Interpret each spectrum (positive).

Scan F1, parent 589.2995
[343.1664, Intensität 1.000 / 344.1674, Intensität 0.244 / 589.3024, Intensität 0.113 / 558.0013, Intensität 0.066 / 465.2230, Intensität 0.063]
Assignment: C33H41N4O6+; most likely C33H40N4O6 as [M+H]+. No structure assigned. Likely class: Tetrapyrroles and derivatives. A better scan would help confirm this. Retention 256 s.
Ranked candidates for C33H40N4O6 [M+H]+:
- C=CC1=C(C)C(CC2=NC(=Cc3[nH]c(CC4NC(=O)C(C)=C4CC)c(C)c3CCC(=O)O)C(CCC(=O)O)=C2C)NC1=O (0.47)
- something else (0.53)

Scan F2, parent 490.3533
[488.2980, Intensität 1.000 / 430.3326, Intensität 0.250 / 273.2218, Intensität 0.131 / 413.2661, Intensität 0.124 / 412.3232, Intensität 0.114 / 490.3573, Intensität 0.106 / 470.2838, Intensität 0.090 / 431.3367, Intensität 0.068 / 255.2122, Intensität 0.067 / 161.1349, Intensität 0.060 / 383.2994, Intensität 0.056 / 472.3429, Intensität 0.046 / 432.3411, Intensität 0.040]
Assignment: Ion formula C29H48NO5+; adduct and structure open. A better scan would help confirm this. Retention 285 s.

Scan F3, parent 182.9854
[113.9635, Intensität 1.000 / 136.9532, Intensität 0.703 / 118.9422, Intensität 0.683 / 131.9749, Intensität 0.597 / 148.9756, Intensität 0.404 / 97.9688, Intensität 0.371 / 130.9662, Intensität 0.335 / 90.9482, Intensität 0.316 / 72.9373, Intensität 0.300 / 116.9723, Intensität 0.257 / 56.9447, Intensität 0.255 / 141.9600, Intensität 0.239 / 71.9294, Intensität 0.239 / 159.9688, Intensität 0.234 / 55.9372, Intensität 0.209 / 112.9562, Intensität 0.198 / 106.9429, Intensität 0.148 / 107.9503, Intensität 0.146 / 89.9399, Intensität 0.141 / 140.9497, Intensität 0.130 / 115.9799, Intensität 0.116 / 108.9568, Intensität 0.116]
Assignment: Reads as inorganic or metal-containing ion. Retention 749 s.

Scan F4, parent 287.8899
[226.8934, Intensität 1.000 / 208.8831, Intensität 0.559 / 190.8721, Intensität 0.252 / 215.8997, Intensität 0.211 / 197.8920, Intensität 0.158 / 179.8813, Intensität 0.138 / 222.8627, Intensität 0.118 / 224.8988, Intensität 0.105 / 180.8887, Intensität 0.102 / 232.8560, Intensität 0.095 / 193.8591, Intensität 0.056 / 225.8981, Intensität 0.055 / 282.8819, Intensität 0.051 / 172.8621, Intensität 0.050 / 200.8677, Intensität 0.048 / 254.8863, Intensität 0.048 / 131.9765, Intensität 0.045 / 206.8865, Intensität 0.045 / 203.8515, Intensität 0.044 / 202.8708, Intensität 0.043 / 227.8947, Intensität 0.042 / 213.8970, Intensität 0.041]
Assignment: Reads as inorganic or metal-containing ion. Retention 751 s.

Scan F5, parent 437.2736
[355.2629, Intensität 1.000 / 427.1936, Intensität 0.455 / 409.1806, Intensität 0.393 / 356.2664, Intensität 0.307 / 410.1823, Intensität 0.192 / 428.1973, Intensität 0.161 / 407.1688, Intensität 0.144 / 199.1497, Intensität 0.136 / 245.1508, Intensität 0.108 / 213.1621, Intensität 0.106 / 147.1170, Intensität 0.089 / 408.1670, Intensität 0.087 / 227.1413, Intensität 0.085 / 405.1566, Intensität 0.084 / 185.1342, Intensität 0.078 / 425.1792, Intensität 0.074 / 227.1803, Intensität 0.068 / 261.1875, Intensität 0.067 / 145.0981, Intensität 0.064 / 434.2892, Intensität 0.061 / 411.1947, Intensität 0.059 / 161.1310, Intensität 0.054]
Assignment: Small ions: 147.1170 C11H15+. Retention 314 s.

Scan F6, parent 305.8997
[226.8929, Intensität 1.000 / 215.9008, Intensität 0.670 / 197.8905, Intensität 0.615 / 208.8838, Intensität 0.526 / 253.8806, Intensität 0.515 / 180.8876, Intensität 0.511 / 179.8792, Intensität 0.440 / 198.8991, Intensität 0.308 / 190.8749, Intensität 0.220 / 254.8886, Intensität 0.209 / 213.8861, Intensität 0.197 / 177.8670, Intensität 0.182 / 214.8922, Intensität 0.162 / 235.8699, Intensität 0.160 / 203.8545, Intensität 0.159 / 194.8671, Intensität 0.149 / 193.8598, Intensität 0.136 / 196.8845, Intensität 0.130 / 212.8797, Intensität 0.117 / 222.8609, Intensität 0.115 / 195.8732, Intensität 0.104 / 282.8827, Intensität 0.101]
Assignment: Reads as inorganic or metal-containing ion. Retention 745 s.

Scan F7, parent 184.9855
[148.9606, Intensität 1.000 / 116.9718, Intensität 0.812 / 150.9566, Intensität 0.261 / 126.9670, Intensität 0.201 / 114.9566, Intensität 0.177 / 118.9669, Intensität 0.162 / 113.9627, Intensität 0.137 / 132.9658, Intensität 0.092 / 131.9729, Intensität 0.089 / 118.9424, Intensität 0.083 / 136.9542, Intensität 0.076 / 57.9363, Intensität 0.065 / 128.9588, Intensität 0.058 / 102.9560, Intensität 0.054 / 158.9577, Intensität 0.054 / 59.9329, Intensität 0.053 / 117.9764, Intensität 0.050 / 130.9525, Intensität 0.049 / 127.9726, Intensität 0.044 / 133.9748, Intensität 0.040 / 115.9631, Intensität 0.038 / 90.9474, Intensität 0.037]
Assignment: Reads as inorganic or metal-containing ion. Retention 736 s.

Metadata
Sample origin: Homo sapiens
Instrument: impact
Study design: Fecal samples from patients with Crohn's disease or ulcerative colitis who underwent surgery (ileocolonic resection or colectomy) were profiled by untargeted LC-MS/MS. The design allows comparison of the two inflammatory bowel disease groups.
Material: feces
Treatment: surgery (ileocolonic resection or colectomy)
Clinical group: ulcerative colitis
Title: SEED Grants - IBD Fecal
Tags: GNPS, IBD, Fecal, Metabolomics
